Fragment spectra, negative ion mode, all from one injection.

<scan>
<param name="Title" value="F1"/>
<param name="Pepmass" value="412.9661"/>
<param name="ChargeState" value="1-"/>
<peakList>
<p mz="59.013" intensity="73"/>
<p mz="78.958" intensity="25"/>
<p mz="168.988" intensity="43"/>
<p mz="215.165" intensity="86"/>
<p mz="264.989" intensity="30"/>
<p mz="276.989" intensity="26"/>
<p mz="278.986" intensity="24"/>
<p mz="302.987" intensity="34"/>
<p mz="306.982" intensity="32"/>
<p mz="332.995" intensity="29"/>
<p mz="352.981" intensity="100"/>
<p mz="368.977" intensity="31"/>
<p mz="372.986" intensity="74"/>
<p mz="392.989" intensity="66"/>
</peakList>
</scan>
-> Mass differences fit CO2 to 368.977. The spectrum may be mixed. tR 414 s. Collision energy 40.

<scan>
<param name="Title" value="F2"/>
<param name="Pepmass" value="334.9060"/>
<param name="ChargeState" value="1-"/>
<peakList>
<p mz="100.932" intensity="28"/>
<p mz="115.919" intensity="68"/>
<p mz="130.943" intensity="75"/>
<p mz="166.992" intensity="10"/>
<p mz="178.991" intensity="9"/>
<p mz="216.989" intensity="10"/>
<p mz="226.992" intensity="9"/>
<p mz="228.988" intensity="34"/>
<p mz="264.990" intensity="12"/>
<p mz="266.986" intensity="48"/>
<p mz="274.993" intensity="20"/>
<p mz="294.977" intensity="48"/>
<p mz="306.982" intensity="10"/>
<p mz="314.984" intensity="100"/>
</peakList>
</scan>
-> Reads as inorganic or metal-containing ion. Confidence 0.80. The spectrum may be mixed. tR 415 s. Collision energy 40.

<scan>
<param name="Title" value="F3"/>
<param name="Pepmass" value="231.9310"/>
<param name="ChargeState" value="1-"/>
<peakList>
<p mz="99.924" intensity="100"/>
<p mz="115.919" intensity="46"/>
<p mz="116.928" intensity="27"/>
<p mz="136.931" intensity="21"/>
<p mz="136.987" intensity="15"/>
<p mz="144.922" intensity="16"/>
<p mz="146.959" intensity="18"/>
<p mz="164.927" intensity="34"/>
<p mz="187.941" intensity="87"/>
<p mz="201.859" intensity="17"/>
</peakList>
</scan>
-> Reads as inorganic or metal-containing ion. Confidence 0.80. tR 415 s. Collision energy 40.

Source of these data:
Source: Edwardsiella tarda
Mass spectrometer: Agilent 6470A
This injection: medium: M9 minimal medium; material: Bacterial cells; treatment: exogenous L-arginine; time: 5 h; strain: ATCC 15947; sample source: Wild-type
Project: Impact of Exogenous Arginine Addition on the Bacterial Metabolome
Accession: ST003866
